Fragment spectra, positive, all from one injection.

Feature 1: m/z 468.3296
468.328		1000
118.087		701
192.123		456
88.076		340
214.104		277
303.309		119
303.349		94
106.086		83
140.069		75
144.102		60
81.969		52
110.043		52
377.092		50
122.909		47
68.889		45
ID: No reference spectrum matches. No confident formula. Fragments with one fitting formula: 144.102 C7H14NO2+, 118.087 C5H12NO2+, 106.086 C4H12NO2+, 88.076 C4H10NO+. Eluted at 9.2 min.

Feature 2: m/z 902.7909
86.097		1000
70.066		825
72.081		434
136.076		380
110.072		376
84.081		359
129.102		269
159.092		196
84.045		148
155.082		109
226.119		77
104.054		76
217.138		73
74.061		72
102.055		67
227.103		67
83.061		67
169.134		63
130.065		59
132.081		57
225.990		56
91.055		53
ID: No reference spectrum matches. No confident formula. Fragments with one fitting formula: 169.134 C9H17N2O+, 155.082 C7H11N2O2+, 136.076 C8H10NO+, 132.081 C9H10N+, 130.065 C9H8N+, 129.102 C6H13N2O+, 110.072 C5H8N3+, 102.055 C4H8NO2+, 86.097 C5H12N+, 84.081 C5H10N+, 84.045 C4H6NO+, 83.061 C4H7N2+, 74.061 C3H8NO+, 70.066 C4H8N+. Eluted at 7.6 min.

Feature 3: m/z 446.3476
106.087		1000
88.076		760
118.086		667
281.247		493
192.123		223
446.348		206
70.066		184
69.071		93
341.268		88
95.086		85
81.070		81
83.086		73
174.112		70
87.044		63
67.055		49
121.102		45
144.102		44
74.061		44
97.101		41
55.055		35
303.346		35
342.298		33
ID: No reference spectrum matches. Formula candidates: C24H48NO6+, score 0.84. Assuming C24H48NO6+: fragment formulas: 281.247 C18H33O2+, 192.123 C8H18NO4+, 174.112 C8H16NO3+, 121.102 C9H13+, 97.101 C7H13+, 95.086 C7H11+, 87.044 C4H7O2+, 83.086 C6H11+, 81.070 C6H9+, 69.071 C5H9+, 67.055 C5H7+. Eluted at 9.1 min.

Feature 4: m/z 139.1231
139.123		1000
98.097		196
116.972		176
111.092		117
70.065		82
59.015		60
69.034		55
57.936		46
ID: Ion formula probably C8H15N2+. Eluted at 5.7 min.
Fragment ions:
- 70.065 C4H8N+
- 98.097 C6H12N+
- 111.092 C6H11N2+
- 139.123 C8H15N2+ (precursor)

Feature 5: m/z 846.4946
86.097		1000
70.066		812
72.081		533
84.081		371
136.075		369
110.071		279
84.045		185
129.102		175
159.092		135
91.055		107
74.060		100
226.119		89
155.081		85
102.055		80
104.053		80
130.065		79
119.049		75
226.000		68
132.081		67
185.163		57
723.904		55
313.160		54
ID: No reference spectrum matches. No confident formula. Fragments with one fitting formula: 132.081 C9H10N+, 129.102 C6H13N2O+, 110.071 C5H8N3+, 102.055 C4H8NO2+, 91.055 C7H7+, 86.097 C5H12N+, 84.081 C5H10N+, 84.045 C4H6NO+, 74.060 C3H8NO+, 72.081 C4H10N+, 70.066 C4H8N+. Eluted at 9.4 min.

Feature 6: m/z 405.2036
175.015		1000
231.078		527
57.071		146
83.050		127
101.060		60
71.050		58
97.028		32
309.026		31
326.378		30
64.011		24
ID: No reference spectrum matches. Formula candidates: C19H34O7P+, score 0.54; C24H30NaO4+, score 0.19. The first would be C19H33O7P as [M+H]+. Assuming C19H34O7P+: assigned ions: 231.078 C10H16O4P+, 175.015 C6H8O4P+, 101.060 C5H9O2+, 83.050 C5H7O+, 71.050 C4H7O+, 57.071 C4H9+. Eluted at 8.7 min.

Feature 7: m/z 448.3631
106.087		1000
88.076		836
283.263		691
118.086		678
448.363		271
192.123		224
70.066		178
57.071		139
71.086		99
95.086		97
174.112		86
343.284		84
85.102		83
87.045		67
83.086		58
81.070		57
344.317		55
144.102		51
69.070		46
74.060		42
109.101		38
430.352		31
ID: Likely formula C24H49NO6 ([M+H]+, ion C24H50NO6+). Class: Fatty Acyls. Eluted at 9.7 min.
Fragment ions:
- 57.071 C4H9+
- 69.070 C5H9+
- 70.066 C4H8N+
- 71.086 C5H11+
- 74.060 C3H8NO+
- 81.070 C6H9+
- 83.086 C6H11+
- 85.102 C6H13+
- 87.045 C4H7O2+
- 88.076 C4H10NO+
- 95.086 C7H11+
- 106.087 C4H12NO2+
- 118.086 C5H12NO2+
- 144.102 C7H14NO2+
- 174.112 C8H16NO3+
- 192.123 C8H18NO4+
- 283.263 C18H35O2+
- 343.284 C20H39O4+
- 344.317 C20H42NO3+
- 448.363 C24H50NO6+ (precursor)
Candidates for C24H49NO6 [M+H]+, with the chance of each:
- 0.21 CCCCCCCCCCCCCCCC(=O)OCCN(CCO)C(CO)(CO)CO (in silico)
- 0.79 none of these

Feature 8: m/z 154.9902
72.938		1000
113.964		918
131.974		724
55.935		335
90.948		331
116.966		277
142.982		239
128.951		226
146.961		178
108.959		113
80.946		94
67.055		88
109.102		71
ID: Likely inorganic or metal-containing ion. Eluted at 7.1 min.

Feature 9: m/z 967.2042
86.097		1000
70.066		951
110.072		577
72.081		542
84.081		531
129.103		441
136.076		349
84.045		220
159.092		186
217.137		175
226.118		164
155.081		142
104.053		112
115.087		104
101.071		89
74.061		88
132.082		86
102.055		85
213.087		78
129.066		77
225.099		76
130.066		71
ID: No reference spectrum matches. No confident formula. Fragments with one fitting formula: 159.092 C10H11N2+, 136.076 C8H10NO+, 129.103 C6H13N2O+, 129.066 C5H9N2O2+, 115.087 C5H11N2O+, 110.072 C5H8N3+, 102.055 C4H8NO2+, 101.071 C4H9N2O+, 86.097 C5H12N+, 84.081 C5H10N+, 84.045 C4H6NO+, 74.061 C3H8NO+, 72.081 C4H10N+, 70.066 C4H8N+. Eluted at 6.0 min.

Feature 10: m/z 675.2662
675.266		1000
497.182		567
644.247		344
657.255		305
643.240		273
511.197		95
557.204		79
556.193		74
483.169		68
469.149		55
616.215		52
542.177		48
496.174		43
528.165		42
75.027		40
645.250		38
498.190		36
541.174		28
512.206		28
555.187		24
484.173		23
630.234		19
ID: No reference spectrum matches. Formula candidates: C35H39N4O10+, score 0.36. Eluted at 8.1 min.

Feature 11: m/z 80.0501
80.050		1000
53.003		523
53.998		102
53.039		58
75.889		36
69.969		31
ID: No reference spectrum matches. No confident formula. Mass differences fit HCN to 53.039. Fragments with one fitting formula: 53.039 C4H5+. Eluted at 5.9 min.

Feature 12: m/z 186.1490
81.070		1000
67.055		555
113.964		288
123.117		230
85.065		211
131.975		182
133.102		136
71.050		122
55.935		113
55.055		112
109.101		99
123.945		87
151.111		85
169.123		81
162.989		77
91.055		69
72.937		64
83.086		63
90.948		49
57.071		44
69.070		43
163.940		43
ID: Likely formula C10H16O2 ([M+NH4]+, ion C10H20NO2+). Eluted at 4.8 min.
Fragment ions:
- 55.055 C4H7+
- 57.071 C4H9+
- 67.055 C5H7+
- 69.070 C5H9+
- 71.050 C4H7O+
- 81.070 C6H9+
- 83.086 C6H11+
- 85.065 C5H9O+
- 91.055 C7H7+
- 109.101 C8H13+
- 123.117 C9H15+
- 133.102 C10H13+
- 151.111 C10H15O+
- 169.123 C10H17O2+

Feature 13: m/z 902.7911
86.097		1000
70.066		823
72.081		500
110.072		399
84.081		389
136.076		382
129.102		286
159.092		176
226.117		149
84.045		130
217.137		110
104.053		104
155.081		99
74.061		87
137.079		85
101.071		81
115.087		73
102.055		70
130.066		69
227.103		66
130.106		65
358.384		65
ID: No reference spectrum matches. No confident formula. Fragments with one fitting formula: 159.092 C10H11N2+, 136.076 C8H10NO+, 130.066 C9H8N+, 129.102 C6H13N2O+, 115.087 C5H11N2O+, 110.072 C5H8N3+, 102.055 C4H8NO2+, 101.071 C4H9N2O+, 86.097 C5H12N+, 84.081 C5H10N+, 84.045 C4H6NO+, 74.061 C3H8NO+, 72.081 C4H10N+, 70.066 C4H8N+. Eluted at 5.9 min.

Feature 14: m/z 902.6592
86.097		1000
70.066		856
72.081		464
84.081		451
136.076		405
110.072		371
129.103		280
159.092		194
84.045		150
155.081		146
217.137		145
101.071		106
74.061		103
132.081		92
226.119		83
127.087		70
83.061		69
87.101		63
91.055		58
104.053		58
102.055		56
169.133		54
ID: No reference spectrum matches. No confident formula. Fragments with one fitting formula: 159.092 C10H11N2+, 155.081 C7H11N2O2+, 136.076 C8H10NO+, 132.081 C9H10N+, 129.103 C6H13N2O+, 127.087 C6H11N2O+, 110.072 C5H8N3+, 102.055 C4H8NO2+, 101.071 C4H9N2O+, 91.055 C7H7+, 86.097 C5H12N+, 84.081 C5H10N+, 84.045 C4H6NO+, 83.061 C4H7N2+, 72.081 C4H10N+, 70.066 C4H8N+. Eluted at 8.3 min.

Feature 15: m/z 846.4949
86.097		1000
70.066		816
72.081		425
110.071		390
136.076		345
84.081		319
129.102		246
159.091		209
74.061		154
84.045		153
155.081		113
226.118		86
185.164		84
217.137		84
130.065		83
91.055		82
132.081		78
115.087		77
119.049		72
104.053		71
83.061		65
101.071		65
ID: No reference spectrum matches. No confident formula. Fragments with one fitting formula: 136.076 C8H10NO+, 132.081 C9H10N+, 129.102 C6H13N2O+, 115.087 C5H11N2O+, 110.071 C5H8N3+, 101.071 C4H9N2O+, 91.055 C7H7+, 86.097 C5H12N+, 84.081 C5H10N+, 84.045 C4H6NO+, 83.061 C4H7N2+, 74.061 C3H8NO+, 72.081 C4H10N+, 70.066 C4H8N+. Eluted at 8.7 min.

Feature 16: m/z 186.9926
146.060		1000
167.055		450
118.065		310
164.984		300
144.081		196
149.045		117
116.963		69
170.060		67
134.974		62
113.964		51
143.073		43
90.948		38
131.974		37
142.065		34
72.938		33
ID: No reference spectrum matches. No confident formula. Eluted at 1.5 min.

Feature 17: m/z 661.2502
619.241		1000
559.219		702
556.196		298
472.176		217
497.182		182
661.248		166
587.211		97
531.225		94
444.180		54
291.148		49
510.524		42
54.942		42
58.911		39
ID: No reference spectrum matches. Formula candidates: C34H37N4O10+, score 0.08. Mass differences fit C2H2O to 619.241. Eluted at 7.6 min.

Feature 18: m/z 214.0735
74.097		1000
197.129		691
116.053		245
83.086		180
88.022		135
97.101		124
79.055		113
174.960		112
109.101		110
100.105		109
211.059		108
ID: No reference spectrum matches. No confident formula. Fragments with one fitting formula: 109.101 C8H13+, 83.086 C6H11+, 79.055 C6H7+, 74.097 C4H12N+. Eluted at 5.5 min.

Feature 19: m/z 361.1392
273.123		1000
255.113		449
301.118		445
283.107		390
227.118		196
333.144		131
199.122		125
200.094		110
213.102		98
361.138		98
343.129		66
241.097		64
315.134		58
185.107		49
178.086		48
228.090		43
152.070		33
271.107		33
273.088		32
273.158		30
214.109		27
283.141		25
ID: Likely formula C18H20N2O6 ([M+H]+, ion C18H21N2O6+). Eluted at 5.3 min.

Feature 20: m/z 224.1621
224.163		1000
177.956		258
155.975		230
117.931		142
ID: Ion formula C11H23NNaO2+; adduct and structure open. Another ion of the same compound would help confirm this. Eluted at 5.7 min.

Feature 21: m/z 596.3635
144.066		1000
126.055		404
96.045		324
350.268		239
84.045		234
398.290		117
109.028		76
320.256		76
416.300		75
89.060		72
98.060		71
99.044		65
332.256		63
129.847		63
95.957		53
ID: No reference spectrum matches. Formula candidates: C28H54NO12+, score 0.75. Assuming C28H54NO12+: assigned ions: 416.300 C22H42NO6+, 398.290 C22H40NO5+, 109.028 C6H5O2+, 99.044 C5H7O2+, 89.060 C4H9O2+. Eluted at 9.1 min.

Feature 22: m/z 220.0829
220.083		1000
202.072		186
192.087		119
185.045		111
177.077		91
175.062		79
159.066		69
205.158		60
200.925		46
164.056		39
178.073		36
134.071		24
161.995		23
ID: [M+H]+ of C9H9N5O2; a weak lead is 2-amino-6-propanoyl-3H-pteridin-4-one, CCC(=O)c1cnc2nc(N)[nH]c(=O)c2n1 or something close to it. Eluted at 2.7 min.
Fragment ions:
- 134.071 C7H8N3+
- 159.066 C8H7N4+
- 164.056 C6H6N5O+
- 175.062 C8H7N4O+
- 177.077 C8H9N4O+
- 178.073 C7H8N5O+
- 185.045 C9H5N4O+
- 192.087 C8H10N5O+
- 202.072 C9H8N5O+
- 220.083 C9H10N5O2+ (precursor)
Candidates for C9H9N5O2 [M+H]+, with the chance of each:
- 0.46 2-amino-6-propanoyl-3H-pteridin-4-one, CCC(=O)c1cnc2nc(N)[nH]c(=O)c2n1
- 0.07 Nc1nc2n[nH]c(CC#CCO)c2c(=O)[nH]1
- 0.47 none of these

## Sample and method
Organism or sample type: Synechococcus elongatus
Acquired on: Q Exactive HF
Study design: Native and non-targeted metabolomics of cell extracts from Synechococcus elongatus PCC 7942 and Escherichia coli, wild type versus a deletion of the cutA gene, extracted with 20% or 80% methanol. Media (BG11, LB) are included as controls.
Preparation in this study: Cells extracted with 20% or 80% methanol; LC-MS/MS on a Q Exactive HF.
Genotype: cutA deletion
Strain: PCC 7942
Extract: 80% methanol
Title: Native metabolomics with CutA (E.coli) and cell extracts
